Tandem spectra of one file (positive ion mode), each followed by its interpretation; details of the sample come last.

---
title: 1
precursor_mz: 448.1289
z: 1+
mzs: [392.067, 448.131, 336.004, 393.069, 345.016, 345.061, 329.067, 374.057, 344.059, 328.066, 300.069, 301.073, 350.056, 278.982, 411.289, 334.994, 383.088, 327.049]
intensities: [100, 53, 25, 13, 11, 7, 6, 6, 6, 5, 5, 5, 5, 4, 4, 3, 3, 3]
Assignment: Reads as metal adduct ion. Elutes at 4.7 min.

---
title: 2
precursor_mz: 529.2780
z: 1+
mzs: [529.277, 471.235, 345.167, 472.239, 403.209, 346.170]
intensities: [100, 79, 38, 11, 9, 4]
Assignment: C28H42NaO8+; most likely C28H42O8 as [M+Na]+. No structure assigned. Elutes at 4.7 min.
Annotated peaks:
  m/z 345.167 C18H26NaO5+
  m/z 403.209 C21H32NaO6+
  m/z 471.235 C25H36NaO7+ loss of C3H6O
  m/z 529.277 C28H42NaO8+ (precursor)

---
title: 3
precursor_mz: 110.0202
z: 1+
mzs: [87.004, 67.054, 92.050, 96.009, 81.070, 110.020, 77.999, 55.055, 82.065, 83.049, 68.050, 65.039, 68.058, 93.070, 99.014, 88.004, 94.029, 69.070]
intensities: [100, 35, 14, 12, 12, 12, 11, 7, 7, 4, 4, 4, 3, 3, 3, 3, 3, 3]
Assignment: Unknown. Elutes at 4.7 min.

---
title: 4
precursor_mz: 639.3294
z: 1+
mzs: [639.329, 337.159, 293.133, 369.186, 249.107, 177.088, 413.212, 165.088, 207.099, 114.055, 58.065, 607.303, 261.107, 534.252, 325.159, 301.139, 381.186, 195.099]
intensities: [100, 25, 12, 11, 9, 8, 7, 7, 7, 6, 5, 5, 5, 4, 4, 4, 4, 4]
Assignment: Mass differences fit CH4O to 607.303. Small ions: 114.055 C5H8NO2+, 58.065 C3H8N+. Elutes at 4.7 min.

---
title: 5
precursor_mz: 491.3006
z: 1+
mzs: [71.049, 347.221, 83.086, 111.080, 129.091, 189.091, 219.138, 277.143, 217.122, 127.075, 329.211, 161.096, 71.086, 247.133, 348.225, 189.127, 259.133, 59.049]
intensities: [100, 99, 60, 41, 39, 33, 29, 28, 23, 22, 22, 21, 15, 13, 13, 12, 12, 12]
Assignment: Tentative composition C28H43O7+. Elutes at 4.7 min.
Annotated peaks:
  m/z 59.049 C3H7O+
  m/z 71.049 C4H7O+
  m/z 71.086 C5H11+
  m/z 83.086 C6H11+
  m/z 111.080 C7H11O+
  m/z 127.075 C7H11O2+
  m/z 129.091 C7H13O2+
  m/z 161.096 C11H13O+
  m/z 189.091 C12H13O2+
  m/z 189.127 C13H17O+
  m/z 217.122 C14H17O2+
  m/z 219.138 C14H19O2+
  m/z 247.133 C15H19O3+
  m/z 259.133 C16H19O3+
  m/z 277.143 C16H21O4+
  m/z 329.211 C21H29O3+
  m/z 347.221 C21H31O4+

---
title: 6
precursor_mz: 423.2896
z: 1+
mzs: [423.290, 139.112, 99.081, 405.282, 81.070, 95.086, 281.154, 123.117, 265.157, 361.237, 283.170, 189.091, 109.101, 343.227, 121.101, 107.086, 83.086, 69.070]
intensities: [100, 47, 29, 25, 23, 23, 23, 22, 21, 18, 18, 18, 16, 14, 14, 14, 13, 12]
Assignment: Tentative composition C28H39O3+. Elutes at 4.8 min.
Annotated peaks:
  m/z 69.070 C5H9+
  m/z 81.070 C6H9+
  m/z 83.086 C6H11+
  m/z 95.086 C7H11+
  m/z 99.081 C6H11O+
  m/z 107.086 C8H11+
  m/z 109.101 C8H13+
  m/z 121.101 C9H13+
  m/z 123.117 C9H15+
  m/z 139.112 C9H15O+
  m/z 189.091 C12H13O2+
  m/z 281.154 C19H21O2+
  m/z 283.170 C19H23O2+
  m/z 343.227 C22H31O3+ loss of C6H8
  m/z 423.290 C28H39O3+ (precursor)

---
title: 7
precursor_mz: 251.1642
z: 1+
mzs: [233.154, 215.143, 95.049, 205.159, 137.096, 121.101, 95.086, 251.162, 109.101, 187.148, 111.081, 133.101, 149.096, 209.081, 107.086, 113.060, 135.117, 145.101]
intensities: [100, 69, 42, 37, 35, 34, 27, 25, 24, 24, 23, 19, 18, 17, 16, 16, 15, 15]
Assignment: The ion is C15H23O3+. This scan alone may not settle the call. Elutes at 4.8 min.
Annotated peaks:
  m/z 95.049 C6H7O+
  m/z 95.086 C7H11+
  m/z 107.086 C8H11+
  m/z 109.101 C8H13+
  m/z 111.081 C7H11O+
  m/z 113.060 C6H9O2+
  m/z 121.101 C9H13+
  m/z 133.101 C10H13+
  m/z 135.117 C10H15+
  m/z 137.096 C9H13O+
  m/z 145.101 C11H13+
  m/z 149.096 C10H13O+
  m/z 187.148 C14H19+ loss of CH2O2 + H2O
  m/z 205.159 C14H21O+ loss of CH2O2
  m/z 215.143 C15H19O+ loss of 2 H2O
  m/z 233.154 C15H21O2+ loss of H2O
  m/z 251.162 C15H23O3+ (precursor)

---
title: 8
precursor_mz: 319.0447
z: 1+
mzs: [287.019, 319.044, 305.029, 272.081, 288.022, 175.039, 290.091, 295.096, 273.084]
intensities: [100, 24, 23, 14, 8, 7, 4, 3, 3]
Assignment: Tentatively Lateropyrone, COC(=O)c1oc(=O)c2c(O)c3c(=O)cc(C)oc3cc2c1O or a related isomer (C15H10O8, [M+H]+). Elutes at 4.8 min.
Annotated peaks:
  m/z 175.039 C10H7O3+
  m/z 305.029 C14H9O8+ loss of CH2
  m/z 319.044 C15H11O8+ (precursor)
Structure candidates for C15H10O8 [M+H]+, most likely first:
  0.43 Lateropyrone, COC(=O)c1oc(=O)c2c(O)c3c(=O)cc(C)oc3cc2c1O
  0.15 COC(=O)c1c(C)c2c(=O)cc(O)c3c(O)oc(O)c(c1=O)c32
  0.42 something else

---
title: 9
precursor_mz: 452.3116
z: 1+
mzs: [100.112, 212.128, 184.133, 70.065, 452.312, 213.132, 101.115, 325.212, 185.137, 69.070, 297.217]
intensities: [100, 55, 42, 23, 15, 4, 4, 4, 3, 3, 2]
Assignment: C24H42N3O5+; most likely C24H41N3O5 as [M+H]+. No structure assigned. Likely class: Peptidomimetics. Elutes at 4.8 min.
Annotated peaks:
  m/z 70.065 C4H8N+
  m/z 100.112 C6H14N+
  m/z 184.133 C10H18NO2+
  m/z 212.128 C11H18NO3+
  m/z 452.312 C24H42N3O5+ (precursor)

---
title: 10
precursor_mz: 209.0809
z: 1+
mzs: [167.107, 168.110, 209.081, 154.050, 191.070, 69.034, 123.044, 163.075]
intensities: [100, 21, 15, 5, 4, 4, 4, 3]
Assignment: The ion is C11H13O4+. Some main peaks are unassigned, so the spectrum may be mixed. Elutes at 4.8 min.

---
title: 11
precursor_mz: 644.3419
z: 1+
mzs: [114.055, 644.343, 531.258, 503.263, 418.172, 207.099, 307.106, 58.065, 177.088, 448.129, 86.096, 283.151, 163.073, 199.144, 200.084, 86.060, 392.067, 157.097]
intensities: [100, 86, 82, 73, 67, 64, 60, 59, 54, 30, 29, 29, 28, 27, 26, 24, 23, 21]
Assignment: Tentatively [b-MePro] destruxin E chlorohydrin, CCC(C)C1NC(=O)C2C(C)CCN2C(=O)C(CC(O)CCl)OC(=O)CCNC(=O)C(C)N(C)C(=O)C(C(C)C)N(C)C1=O or a related isomer (C30H50ClN5O8, [M+H]+). Likely class: Peptidomimetics. Elutes at 4.8 min.
Annotated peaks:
  m/z 58.065 C3H8N+
  m/z 86.060 C4H8NO+
  m/z 86.096 C5H12N+
  m/z 114.055 C5H8NO2+
  m/z 157.097 C7H13N2O2+
  m/z 199.144 C10H19N2O2+
  m/z 200.084 C10H15ClNO+
  m/z 307.106 C12H20ClN2O5+
  m/z 503.263 C23H40ClN4O6+
  m/z 531.258 C24H40ClN4O7+
  m/z 644.343 C30H51ClN5O8+ (precursor)
Structure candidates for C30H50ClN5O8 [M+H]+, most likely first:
  0.35 [b-MePro] destruxin E chlorohydrin, CCC(C)C1NC(=O)C2C(C)CCN2C(=O)C(CC(O)CCl)OC(=O)CCNC(=O)C(C)N(C)C(=O)C(C(C)C)N(C)C1=O
  0.65 something else

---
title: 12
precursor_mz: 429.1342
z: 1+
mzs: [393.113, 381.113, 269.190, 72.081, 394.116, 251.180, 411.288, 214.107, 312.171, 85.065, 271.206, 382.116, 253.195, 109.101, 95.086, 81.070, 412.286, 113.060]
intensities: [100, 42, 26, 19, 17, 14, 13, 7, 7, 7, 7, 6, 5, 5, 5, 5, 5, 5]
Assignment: Mass differences fit 2 H2O to 393.113. Small ions: 109.101 C8H13+, 95.086 C7H11+, 85.065 C5H9O+, 81.070 C6H9+, 72.081 C4H10N+. Elutes at 4.9 min.

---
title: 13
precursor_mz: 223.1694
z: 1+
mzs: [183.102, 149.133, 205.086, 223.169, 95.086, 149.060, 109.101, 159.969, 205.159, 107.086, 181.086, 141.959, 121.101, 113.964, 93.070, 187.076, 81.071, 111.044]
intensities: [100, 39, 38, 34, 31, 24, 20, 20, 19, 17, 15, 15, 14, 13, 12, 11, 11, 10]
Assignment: The ion is C14H23O2+. Elutes at 4.9 min.

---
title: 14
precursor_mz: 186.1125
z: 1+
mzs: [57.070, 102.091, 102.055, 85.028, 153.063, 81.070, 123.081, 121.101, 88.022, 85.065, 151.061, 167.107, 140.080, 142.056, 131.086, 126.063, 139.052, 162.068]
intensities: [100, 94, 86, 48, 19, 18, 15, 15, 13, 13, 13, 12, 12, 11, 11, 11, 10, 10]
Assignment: C9H16NO3+; most likely C9H15NO3 as [M+H]+. No structure assigned. Elutes at 4.9 min.
Annotated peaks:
  m/z 57.070 C4H9+
  m/z 81.070 C6H9+
  m/z 85.028 C4H5O2+
  m/z 85.065 C5H9O+
  m/z 102.055 C4H8NO2+ loss of C5H8O
  m/z 102.091 C5H12NO+ loss of C4H4O2
  m/z 123.081 C8H11O+ loss of CH5NO2
Structure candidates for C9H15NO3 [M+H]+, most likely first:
  0.07 CC(=O)CC(=O)NC(=O)CC(C)C (in silico)
  0.06 2-methyl-N-(3-oxobutanoyl)butanamide, CCC(C)C(=O)NC(=O)CC(C)=O
  0.04 N-(3-oxobutanoyl)pentanamide, CCCCC(=O)NC(=O)CC(C)=O
  0.83 something else

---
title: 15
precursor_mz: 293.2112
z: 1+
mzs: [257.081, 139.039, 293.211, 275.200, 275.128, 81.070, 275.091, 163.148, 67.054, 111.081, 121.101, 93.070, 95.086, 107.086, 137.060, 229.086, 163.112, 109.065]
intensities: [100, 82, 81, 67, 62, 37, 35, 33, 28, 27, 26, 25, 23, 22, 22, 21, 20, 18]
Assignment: The ion is C18H29O3+. Elutes at 4.9 min.
Annotated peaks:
  m/z 67.054 C5H7+
  m/z 81.070 C6H9+
  m/z 93.070 C7H9+
  m/z 95.086 C7H11+
  m/z 107.086 C8H11+
  m/z 109.065 C7H9O+
  m/z 111.081 C7H11O+
  m/z 121.101 C9H13+
  m/z 137.060 C8H9O2+
  m/z 139.039 C7H7O3+
  m/z 163.112 C11H15O+
  m/z 163.148 C12H19+
  m/z 275.200 C18H27O2+ loss of H2O
  m/z 293.211 C18H29O3+ (precursor)

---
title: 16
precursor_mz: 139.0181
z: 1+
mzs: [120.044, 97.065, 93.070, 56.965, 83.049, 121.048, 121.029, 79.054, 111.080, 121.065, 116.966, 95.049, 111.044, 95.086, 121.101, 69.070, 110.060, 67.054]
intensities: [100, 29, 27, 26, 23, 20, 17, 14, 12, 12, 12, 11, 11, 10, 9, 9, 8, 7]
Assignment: Reads as calcium adduct ion (CaC4H7N2O+). This scan alone may not settle the call. Elutes at 4.9 min.

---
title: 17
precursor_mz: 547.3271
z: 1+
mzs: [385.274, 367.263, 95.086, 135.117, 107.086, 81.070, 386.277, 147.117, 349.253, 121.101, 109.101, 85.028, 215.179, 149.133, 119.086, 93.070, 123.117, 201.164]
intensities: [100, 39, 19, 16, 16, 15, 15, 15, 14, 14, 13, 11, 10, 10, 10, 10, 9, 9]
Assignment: C31H47O8+; most likely C31H46O8 as [M+H]+. No structure assigned. Elutes at 4.9 min.
Annotated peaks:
  m/z 81.070 C6H9+
  m/z 85.028 C4H5O2+
  m/z 93.070 C7H9+
  m/z 95.086 C7H11+
  m/z 107.086 C8H11+
  m/z 109.101 C8H13+
  m/z 119.086 C9H11+
  m/z 121.101 C9H13+
  m/z 123.117 C9H15+
  m/z 135.117 C10H15+
  m/z 147.117 C11H15+
  m/z 149.133 C11H17+
  m/z 201.164 C15H21+
  m/z 215.179 C16H23+
  m/z 349.253 C25H33O+
  m/z 367.263 C25H35O2+
  m/z 385.274 C25H37O3+

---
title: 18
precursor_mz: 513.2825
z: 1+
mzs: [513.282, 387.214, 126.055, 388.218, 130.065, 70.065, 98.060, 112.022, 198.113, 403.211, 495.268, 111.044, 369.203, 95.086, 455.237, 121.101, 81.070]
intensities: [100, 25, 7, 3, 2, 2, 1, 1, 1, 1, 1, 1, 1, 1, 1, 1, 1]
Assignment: C28H42NaO7+; most likely C28H42O7 as [M+Na]+. No structure assigned. Likely class: Steroids and steroid derivatives. This scan alone may not settle the call. Elutes at 4.9 min.
Annotated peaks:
  m/z 387.214 C21H32NaO5+
  m/z 513.282 C28H42NaO7+ (precursor)

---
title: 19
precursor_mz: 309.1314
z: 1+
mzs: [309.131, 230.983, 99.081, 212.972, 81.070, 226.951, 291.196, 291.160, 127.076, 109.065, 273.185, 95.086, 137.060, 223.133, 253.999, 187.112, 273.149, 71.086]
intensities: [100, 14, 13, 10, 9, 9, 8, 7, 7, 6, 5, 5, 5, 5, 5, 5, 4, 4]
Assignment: Tentative composition C14H22NaO6+. This scan alone may not settle the call. Elutes at 4.9 min.
Annotated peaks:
  m/z 71.086 C5H11+
  m/z 81.070 C6H9+
  m/z 95.086 C7H11+
  m/z 99.081 C6H11O+
  m/z 109.065 C7H9O+
  m/z 127.076 C7H11O2+
  m/z 137.060 C8H9O2+
  m/z 187.112 C13H15O+
  m/z 223.133 C13H19O3+ loss of CH3NaO3
  m/z 309.131 C14H22NaO6+ (precursor)
Structure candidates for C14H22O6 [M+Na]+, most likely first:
  0.11 (6-acetyloxy-3,6-dimethyl-2,7-dioxooctan-3-yl) acetate, CC(=O)OC(C)(CCC(C)(OC(C)=O)C(C)=O)C(C)=O
  0.89 something else

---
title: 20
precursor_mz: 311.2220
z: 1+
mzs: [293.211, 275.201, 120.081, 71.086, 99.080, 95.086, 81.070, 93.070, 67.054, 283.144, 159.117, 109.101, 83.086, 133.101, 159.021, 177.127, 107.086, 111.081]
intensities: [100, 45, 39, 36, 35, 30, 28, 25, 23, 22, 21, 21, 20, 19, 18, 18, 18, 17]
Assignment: Mass differences fit H2O to 293.211, 2 H2O to 275.201. Small ions: 133.101 C10H13+, 120.081 C8H10N+, 111.081 C7H11O+, 109.101 C8H13+, 107.086 C8H11+, 99.080 C6H11O+, 95.086 C7H11+, 93.070 C7H9+, 83.086 C6H11+, 81.070 C6H9+, 71.086 C5H11+, 67.054 C5H7+. Commonly read as 120.081 (phenylalanine immonium), though other structures fit. Elutes at 5.0 min.

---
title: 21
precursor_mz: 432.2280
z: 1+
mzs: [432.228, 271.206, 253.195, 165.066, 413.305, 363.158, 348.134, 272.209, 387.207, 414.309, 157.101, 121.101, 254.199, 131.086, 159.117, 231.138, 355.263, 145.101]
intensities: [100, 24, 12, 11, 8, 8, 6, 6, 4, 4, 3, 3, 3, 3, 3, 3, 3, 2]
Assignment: The ion is C26H30N3O3+. Elutes at 5.0 min.
Annotated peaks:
  m/z 121.101 C9H13+
  m/z 131.086 C10H11+
  m/z 145.101 C11H13+
  m/z 157.101 C12H13+
  m/z 159.117 C12H15+
  m/z 165.066 C8H9N2O2+
  m/z 231.138 C15H19O2+
  m/z 253.195 C19H25+
  m/z 348.134 C20H18N3O3+ loss of C6H12
  m/z 363.158 C21H21N3O3+•
  m/z 387.207 C25H27N2O2+ loss of CH3NO
  m/z 432.228 C26H30N3O3+ (precursor)

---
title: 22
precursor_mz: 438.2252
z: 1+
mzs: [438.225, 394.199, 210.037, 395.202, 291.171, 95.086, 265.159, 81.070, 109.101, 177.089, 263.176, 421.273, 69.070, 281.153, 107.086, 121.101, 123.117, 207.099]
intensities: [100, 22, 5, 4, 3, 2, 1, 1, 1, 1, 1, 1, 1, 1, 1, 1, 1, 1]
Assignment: C24H33NNaO5+; most likely C24H33NO5 as [M+Na]+. No structure assigned. Elutes at 5.0 min.
Annotated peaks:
  m/z 69.070 C5H9+
  m/z 81.070 C6H9+
  m/z 95.086 C7H11+
  m/z 107.086 C8H11+
  m/z 109.101 C8H13+
  m/z 121.101 C9H13+
  m/z 123.117 C9H15+
  m/z 177.089 C9H14NaO2+
  m/z 207.099 C10H16NaO3+
  m/z 210.037 C7H9NNaO5+
  m/z 265.159 C19H21O+
  m/z 281.153 C19H21O2+
  m/z 394.199 C22H29NNaO4+ loss of C2H4O
  m/z 438.225 C24H33NNaO5+ (precursor)

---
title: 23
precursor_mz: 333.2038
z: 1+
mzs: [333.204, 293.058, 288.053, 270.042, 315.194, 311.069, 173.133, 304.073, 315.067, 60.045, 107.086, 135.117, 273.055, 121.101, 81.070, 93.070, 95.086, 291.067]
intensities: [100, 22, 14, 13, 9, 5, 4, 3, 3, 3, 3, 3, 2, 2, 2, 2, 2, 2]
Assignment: Tentative composition C18H30NaO4+. This scan alone may not settle the call. Elutes at 5.0 min.

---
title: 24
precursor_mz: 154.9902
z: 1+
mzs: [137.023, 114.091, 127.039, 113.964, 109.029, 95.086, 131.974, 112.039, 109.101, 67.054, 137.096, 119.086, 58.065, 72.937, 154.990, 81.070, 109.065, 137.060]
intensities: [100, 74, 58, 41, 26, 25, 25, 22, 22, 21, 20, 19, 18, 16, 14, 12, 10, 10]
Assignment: Reads as iron adduct ion (FeC4H7N2O+). This scan alone may not settle the call. Elutes at 5.1 min.

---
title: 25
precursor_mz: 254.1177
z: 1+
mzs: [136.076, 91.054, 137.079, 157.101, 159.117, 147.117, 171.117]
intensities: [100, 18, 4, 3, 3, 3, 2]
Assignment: Tentative composition C16H16NO2+. Elutes at 5.1 min.
Annotated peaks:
  m/z 91.054 C7H7+
  m/z 136.076 C8H10NO+

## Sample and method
Species: Alternaria
MS platform: Q Exactive
Study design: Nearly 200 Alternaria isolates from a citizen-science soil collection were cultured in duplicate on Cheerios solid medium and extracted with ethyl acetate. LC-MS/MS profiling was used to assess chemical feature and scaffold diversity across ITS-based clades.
Extract: ethyl acetate
Time: 3 weeks
Material: fungal culture extract
Method: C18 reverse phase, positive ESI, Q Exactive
Project: Chemical and Genetic Fungal Diversity
Tags: LCMS, ALTERNARIA
